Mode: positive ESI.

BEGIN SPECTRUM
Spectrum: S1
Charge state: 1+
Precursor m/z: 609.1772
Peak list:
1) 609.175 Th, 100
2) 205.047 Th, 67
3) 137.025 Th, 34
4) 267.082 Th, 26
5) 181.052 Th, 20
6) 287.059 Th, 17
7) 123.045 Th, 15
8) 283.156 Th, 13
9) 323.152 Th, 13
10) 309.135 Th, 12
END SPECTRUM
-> C26H34NaO15+; most likely C26H34O15 as [M+Na]+. No structure assigned. Estimated probability 0.71. Retention time: 118 s.
Chance of each structure for C26H34O15 [M+Na]+: COc1cc(C(=O)OCC2OC(Oc3c(OC)cc(C(O)C(O)CO)cc3OC)C(O)C(O)C2O)cc(OC)c1O (in silico): 12%; COc1cc(C(=O)OCC2OC(OC(CO)C(O)c3cc(OC)c(O)c(OC)c3)C(O)C(O)C2O)cc(OC)c1O: 4%; not listed: 84%
Peak assignments: 609.175 precursor; 309.135 C16H21O6+; 287.059 C8H15O11+; 283.156 C15H23O5+; 205.047 C9H10NaO4+

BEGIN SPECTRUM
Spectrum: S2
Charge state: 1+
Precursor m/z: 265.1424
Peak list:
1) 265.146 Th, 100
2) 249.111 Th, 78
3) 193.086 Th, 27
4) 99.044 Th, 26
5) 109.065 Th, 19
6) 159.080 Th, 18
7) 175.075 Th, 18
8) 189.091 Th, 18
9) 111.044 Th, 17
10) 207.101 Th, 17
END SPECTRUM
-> The ion is C15H21O4+. A better scan would help confirm this. Estimated probability 0.98. Retention time: 120 s.
Peak assignments: 265.146 precursor; 249.111 C14H17O4+ (CH4 lost); 207.101 C12H15O3+ (C3H6O lost); 193.086 C11H13O3+ (C4H8O lost); 189.091 C12H13O2+ (C3H8O2 lost); 175.075 C11H11O2+ (C4H10O2 lost); 159.080 C11H11O+; 111.044 C6H7O2+; 109.065 C7H9O+; 99.044 C5H7O2+

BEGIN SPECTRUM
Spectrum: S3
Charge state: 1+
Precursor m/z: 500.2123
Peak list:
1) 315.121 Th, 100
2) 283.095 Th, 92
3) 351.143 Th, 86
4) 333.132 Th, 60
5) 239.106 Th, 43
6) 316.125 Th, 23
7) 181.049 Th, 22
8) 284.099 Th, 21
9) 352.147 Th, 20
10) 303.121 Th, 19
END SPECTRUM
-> C23H34NO11+; most likely C23H30O11 as [M+NH4]+. No structure assigned. Estimated probability 0.95. Retention time: 121 s.
Peak assignments: 351.143 C18H23O7+; 333.132 C18H21O6+; 303.121 C17H19O5+; 239.106 C16H15O2+; 181.049 C9H9O4+

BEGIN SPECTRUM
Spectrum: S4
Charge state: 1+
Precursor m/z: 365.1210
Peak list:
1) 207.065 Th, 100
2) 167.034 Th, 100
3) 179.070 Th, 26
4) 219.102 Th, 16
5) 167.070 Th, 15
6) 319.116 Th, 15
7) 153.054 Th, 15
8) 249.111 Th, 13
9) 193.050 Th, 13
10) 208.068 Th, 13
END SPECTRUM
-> Ion formula probably C18H21O8+. Estimated probability 0.63. Retention time: 122 s.
Peak assignments: 319.116 C17H19O6+ (CH2O2 lost); 249.111 C14H17O4+; 219.102 C13H15O3+; 207.065 C11H11O4+; 193.050 C10H9O4+; 179.070 C10H11O3+; 167.070 C9H11O3+; 167.034 C8H7O4+; 153.054 C8H9O3+

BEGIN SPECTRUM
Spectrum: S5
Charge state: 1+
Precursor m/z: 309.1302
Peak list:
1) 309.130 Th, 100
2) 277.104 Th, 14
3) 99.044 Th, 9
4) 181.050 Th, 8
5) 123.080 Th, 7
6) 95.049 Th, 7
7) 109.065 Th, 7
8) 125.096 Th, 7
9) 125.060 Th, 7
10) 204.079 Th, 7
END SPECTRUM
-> C14H22NaO6+; most likely C14H22O6 as [M+Na]+. No structure assigned. Estimated probability 0.75. Retention time: 122 s.
Peak assignments: 309.130 precursor; 277.104 C13H18NaO5+ (CH4O lost); 181.050 C9H9O4+; 125.060 C7H9O2+; 109.065 C7H9O+; 99.044 C5H7O2+; 95.049 C6H7O+

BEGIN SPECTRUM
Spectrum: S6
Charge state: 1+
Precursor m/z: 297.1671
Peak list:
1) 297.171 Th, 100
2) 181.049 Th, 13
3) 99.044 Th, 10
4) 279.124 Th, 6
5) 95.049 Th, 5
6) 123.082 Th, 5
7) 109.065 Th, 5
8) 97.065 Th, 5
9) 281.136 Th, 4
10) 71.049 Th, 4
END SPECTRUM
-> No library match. No formula scored well. Retention time: 122 s.

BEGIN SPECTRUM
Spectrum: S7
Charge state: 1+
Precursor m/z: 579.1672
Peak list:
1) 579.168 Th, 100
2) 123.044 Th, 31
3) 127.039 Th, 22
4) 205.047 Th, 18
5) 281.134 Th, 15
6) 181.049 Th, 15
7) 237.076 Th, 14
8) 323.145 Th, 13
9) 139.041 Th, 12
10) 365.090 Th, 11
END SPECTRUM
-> C25H32NaO14+; most likely C25H32O14 as [M+Na]+. No structure assigned. A better scan would help confirm this. Estimated probability 0.90. Retention time: 123 s.
Peak assignments: 579.168 precursor; 365.090 C10H21O14+; 237.076 C12H13O5+; 205.047 C9H10NaO4+; 181.049 C9H9O4+; 127.039 C6H7O3+; 123.044 C7H7O2+

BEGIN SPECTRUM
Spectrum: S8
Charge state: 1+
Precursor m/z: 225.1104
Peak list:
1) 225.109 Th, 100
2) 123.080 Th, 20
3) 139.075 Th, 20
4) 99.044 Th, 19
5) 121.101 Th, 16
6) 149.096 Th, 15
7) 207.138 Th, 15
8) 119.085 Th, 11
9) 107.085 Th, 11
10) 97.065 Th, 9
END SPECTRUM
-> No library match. No formula scored well. Low-mass fragments fit 121.101 C9H13+, 119.085 C9H11+, 107.085 C8H11+. Retention time: 123 s.

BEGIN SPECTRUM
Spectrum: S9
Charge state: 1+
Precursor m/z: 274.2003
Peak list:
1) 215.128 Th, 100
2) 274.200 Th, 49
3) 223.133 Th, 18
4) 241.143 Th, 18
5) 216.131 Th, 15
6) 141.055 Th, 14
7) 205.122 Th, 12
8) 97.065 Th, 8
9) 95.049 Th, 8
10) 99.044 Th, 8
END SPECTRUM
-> C14H28NO4+; most likely C14H28NO4 as [M]+. No structure assigned. Estimated probability 0.80. Retention time: 124 s.
Chance of each structure for C14H28NO4 [M]+: 2-(8-carboxyoctanoyloxy)ethyl-trimethylazanium, C[N+](C)(C)CCOC(=O)CCCCCCCC(=O)O (in silico): 11%; not listed: 89%
Peak assignments: 274.200 precursor; 215.128 C11H19O4+ (C3H9N lost); 141.055 C7H9O3+; 99.044 C5H7O2+; 97.065 C6H9O+; 95.049 C6H7O+

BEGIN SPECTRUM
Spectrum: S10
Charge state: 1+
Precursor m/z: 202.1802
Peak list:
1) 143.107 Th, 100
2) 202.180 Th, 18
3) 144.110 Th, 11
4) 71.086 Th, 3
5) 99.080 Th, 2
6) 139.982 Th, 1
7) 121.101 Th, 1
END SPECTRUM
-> Tentatively Hexanoylcholine, CCCCCC(=O)OCC[N+](C)(C)C (C11H24NO2, [M]+). Estimated probability 0.51. Retention time: 124 s.
Chance of each structure for C11H24NO2 [M]+: Hexanoylcholine, CCCCCC(=O)OCC[N+](C)(C)C: 51%; not listed: 49%
Peak assignments: 202.180 precursor; 143.107 C8H15O2+ (C3H9N lost)

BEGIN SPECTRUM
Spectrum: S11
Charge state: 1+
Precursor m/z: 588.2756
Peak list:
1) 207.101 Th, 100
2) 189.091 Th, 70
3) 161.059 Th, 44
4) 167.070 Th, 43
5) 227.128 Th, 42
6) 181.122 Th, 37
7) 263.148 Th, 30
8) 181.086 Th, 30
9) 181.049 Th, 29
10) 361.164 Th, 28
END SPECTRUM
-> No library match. No formula scored well. Retention time: 124 s.

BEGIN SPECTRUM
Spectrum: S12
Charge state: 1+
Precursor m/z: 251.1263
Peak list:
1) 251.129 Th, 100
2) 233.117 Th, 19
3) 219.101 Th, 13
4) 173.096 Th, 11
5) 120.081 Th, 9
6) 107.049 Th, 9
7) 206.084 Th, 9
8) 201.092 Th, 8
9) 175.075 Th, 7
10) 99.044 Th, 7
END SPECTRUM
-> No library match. No formula scored well. Precursor loses H2O to 233.117, CH4O to 219.101. Low-mass fragments fit 120.081 C8H10N+. Possible markers: 120.081 (phenylalanine immonium). Retention time: 124 s.

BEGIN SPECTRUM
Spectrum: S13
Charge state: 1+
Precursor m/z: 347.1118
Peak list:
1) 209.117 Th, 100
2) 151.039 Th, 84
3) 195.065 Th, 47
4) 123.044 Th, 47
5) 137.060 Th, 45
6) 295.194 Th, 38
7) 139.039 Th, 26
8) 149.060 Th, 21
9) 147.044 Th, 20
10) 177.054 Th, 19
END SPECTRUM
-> C18H19O7+; most likely C18H18O7 as [M+H]+. No structure assigned. Estimated probability 0.75. Retention time: 125 s.
Peak assignments: 195.065 C10H11O4+; 177.054 C10H9O3+; 151.039 C8H7O3+; 149.060 C9H9O2+; 147.044 C9H7O2+; 139.039 C7H7O3+; 137.060 C8H9O2+; 123.044 C7H7O2+

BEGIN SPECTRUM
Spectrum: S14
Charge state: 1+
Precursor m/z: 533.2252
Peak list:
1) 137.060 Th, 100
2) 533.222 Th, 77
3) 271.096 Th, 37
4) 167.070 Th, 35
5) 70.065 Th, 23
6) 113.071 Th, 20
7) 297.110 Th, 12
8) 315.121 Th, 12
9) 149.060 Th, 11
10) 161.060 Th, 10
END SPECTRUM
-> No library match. No formula scored well. Low-mass fragments fit 113.071 C5H9N2O+, 70.065 C4H8N+. Possible markers: 70.065 (proline immonium). Retention time: 125 s.

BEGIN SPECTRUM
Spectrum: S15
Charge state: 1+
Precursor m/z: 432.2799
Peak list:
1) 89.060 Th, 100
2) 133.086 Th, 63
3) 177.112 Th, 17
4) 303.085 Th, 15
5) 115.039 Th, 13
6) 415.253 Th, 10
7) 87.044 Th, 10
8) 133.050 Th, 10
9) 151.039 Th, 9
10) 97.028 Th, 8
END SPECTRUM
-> [M+NH4]+ of C18H38O10, probably Nonaethylene glycol, OCCOCCOCCOCCOCCOCCOCCOCCOCCO. Class: Organooxygen compounds. Estimated probability 0.83. Retention time: 126 s.
Chance of each structure for C18H38O10 [M+NH4]+: Nonaethylene glycol, OCCOCCOCCOCCOCCOCCOCCOCCOCCO: 83%; not listed: 17%
Peak assignments: 415.253 C18H39O10+ (NH3 lost); 177.112 C8H17O4+ (piece *CCOCCOCCOCCO); 151.039 C8H7O3+; 133.086 C6H13O3+ (piece *CCOCCOCCO); 133.050 C5H9O4+; 115.039 C5H7O3+; 97.028 C5H5O2+; 89.060 C4H9O2+ (piece *CCOCCO); 87.044 C4H7O2+

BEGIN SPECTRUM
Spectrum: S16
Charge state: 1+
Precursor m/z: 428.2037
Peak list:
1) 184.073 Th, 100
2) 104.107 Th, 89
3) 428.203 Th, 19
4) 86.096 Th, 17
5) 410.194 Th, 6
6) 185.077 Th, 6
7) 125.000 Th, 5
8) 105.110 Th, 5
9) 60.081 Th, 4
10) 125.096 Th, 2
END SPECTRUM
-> Likely the lipid LPC 9:1;O2 (C17H34NO9P, [M+H]+). Estimated probability 0.78. Retention time: 126 s.
Peak assignments: 428.203 precursor; 410.194 C17H33NO8P+ (H2O lost); 184.073 C5H15NO4P+; 125.000 C2H6O4P+; 104.107 C5H14NO+; 86.096 C5H12N+

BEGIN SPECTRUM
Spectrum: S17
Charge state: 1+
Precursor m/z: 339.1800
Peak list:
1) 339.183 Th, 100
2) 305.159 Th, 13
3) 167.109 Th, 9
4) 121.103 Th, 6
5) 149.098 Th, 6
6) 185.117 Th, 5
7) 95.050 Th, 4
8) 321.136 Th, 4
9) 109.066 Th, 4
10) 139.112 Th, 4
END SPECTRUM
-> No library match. No formula scored well. Low-mass fragments fit 109.066 C7H9O+, 95.050 C6H7O+. Retention time: 126 s.

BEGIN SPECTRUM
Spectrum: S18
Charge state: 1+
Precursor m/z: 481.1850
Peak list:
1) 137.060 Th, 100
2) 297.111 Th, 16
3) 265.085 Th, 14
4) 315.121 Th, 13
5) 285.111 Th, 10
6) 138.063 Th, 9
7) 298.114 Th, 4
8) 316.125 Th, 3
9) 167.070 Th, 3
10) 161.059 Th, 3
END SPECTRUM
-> Ion formula probably C27H29O8+. Estimated probability 0.86. Retention time: 126 s.
Peak assignments: 315.121 C18H19O5+; 297.111 C18H17O4+; 285.111 C17H17O4+; 265.085 C17H13O3+; 137.060 C8H9O2+

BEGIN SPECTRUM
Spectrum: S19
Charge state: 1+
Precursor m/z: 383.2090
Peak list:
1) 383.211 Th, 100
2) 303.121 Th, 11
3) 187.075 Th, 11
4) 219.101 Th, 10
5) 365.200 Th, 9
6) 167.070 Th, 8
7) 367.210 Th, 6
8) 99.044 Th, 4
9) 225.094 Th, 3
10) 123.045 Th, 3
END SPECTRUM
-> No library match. No formula scored well. Precursor loses H2O to 365.200. Low-mass fragments fit 123.045 C7H7O2+. Retention time: 127 s.

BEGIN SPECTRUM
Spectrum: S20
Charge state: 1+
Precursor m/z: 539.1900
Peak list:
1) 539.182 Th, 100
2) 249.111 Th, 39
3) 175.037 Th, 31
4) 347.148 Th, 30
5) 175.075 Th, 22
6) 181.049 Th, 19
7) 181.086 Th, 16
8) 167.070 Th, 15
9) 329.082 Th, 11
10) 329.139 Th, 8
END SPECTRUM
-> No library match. No formula scored well. Retention time: 128 s.

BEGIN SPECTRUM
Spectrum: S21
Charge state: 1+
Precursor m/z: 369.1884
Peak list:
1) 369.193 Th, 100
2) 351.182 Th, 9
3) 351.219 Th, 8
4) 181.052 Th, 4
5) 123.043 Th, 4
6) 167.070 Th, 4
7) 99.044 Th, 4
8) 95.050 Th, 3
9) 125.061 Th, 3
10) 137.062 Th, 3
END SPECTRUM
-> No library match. No formula scored well. Low-mass fragments fit 95.050 C6H7O+. Retention time: 128 s.

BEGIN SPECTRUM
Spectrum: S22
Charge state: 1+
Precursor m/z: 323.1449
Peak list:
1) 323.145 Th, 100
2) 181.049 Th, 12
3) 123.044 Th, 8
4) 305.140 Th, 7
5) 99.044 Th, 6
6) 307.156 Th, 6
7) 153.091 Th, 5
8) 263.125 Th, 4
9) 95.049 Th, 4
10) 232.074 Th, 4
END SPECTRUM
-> C15H24NaO6+; most likely C15H24O6 as [M+Na]+. No structure assigned. A better scan would help confirm this. Estimated probability 0.78. Retention time: 128 s.
Peak assignments: 323.145 precursor; 263.125 C13H20NaO4+ (C2H4O2 lost); 181.049 C9H9O4+; 153.091 C9H13O2+; 123.044 C7H7O2+; 99.044 C5H7O2+; 95.049 C6H7O+

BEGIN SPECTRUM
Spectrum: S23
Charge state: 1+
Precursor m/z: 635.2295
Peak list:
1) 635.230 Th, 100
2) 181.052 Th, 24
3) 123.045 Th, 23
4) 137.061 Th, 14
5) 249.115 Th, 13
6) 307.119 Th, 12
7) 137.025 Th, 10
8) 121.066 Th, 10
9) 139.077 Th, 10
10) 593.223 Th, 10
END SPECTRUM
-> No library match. No formula scored well. Precursor loses C2H2O to 593.223. Low-mass fragments fit 121.066 C8H9O+. Retention time: 129 s.

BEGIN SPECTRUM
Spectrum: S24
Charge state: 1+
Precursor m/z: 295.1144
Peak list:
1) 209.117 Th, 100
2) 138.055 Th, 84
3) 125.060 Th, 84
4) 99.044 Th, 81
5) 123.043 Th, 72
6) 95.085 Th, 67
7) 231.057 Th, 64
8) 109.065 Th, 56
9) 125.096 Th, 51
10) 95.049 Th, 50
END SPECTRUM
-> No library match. No formula scored well. Low-mass fragments fit 95.085 C7H11+. Retention time: 129 s.

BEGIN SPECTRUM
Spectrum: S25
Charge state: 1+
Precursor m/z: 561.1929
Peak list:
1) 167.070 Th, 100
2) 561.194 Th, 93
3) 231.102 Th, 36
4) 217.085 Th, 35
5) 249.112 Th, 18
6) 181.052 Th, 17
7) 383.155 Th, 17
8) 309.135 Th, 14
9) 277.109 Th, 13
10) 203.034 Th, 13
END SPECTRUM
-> C26H34NaO12+; most likely C26H34O12 as [M+Na]+. No structure assigned. A better scan would help confirm this. Estimated probability 0.81. Retention time: 129 s.
Peak assignments: 561.194 precursor; 309.135 C16H21O6+; 277.109 C15H17O5+; 249.112 C14H17O4+; 231.102 C14H15O3+; 217.085 C13H13O3+; 203.034 C11H7O4+; 167.070 C9H11O3+

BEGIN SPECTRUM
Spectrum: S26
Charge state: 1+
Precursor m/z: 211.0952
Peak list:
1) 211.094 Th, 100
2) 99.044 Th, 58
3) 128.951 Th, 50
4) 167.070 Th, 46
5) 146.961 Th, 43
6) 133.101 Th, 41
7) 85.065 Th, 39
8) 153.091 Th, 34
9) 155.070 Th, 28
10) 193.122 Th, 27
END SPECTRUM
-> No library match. No formula scored well. Low-mass fragments fit 133.101 C10H13+. Retention time: 130 s.

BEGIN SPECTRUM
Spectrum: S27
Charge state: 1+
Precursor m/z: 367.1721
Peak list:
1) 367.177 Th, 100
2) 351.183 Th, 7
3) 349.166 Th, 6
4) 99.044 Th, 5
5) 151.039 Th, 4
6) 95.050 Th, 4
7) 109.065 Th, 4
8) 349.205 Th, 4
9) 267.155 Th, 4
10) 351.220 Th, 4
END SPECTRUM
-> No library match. No formula scored well. Low-mass fragments fit 95.050 C6H7O+. Retention time: 130 s.

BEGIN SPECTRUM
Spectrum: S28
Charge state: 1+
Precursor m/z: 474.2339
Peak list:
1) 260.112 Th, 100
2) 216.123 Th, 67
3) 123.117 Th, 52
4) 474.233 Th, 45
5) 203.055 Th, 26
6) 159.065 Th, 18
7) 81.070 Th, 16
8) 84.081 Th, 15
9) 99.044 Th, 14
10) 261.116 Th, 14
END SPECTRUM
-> Ion formula probably C22H36NO10+. Estimated probability 0.70. Retention time: 130 s.
Peak assignments: 474.233 precursor; 260.112 C11H18NO6+; 216.123 C10H18NO4+; 203.055 C8H11O6+; 159.065 C7H11O4+; 123.117 C9H15+; 99.044 C5H7O2+; 84.081 C5H10N+; 81.070 C6H9+

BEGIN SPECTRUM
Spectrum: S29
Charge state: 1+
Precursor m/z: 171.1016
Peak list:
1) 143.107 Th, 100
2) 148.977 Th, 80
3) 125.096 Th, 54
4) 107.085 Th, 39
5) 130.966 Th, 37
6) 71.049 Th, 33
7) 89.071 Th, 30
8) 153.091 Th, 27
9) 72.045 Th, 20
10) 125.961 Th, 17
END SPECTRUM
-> Ion formula probably C9H15O3+. Another ion of the same compound would help confirm this. Estimated probability 0.71. Retention time: 130 s.
Peak assignments: 153.091 C9H13O2+ (H2O lost); 143.107 C8H15O2+ (CO lost); 107.085 C8H11+ (CH2O2 + H2O lost); 71.049 C4H7O+

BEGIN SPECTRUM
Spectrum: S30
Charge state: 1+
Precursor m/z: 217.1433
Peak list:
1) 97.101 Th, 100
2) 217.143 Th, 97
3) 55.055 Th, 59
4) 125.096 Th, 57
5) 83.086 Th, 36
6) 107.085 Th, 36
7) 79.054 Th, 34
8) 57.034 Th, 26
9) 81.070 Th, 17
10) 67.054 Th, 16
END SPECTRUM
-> Tentatively the lipid MG 8:0;O (C11H22O5, [M+H-H2O]+). Estimated probability 0.76. Retention time: 131 s.
Peak assignments: 217.143 precursor; 107.085 C8H11+; 97.101 C7H13+; 83.086 C6H11+; 81.070 C6H9+; 79.054 C6H7+; 67.054 C5H7+; 57.034 C3H5O+; 55.055 C4H7+

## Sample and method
Sample origin: Homo sapiens
MS platform: Q Exactive
Preparation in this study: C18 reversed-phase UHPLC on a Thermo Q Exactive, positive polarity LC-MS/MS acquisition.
Method: C18 RP-UHPLC, positive mode, Q Exactive
Material: feces
Project: ONR HumanStudy
Repository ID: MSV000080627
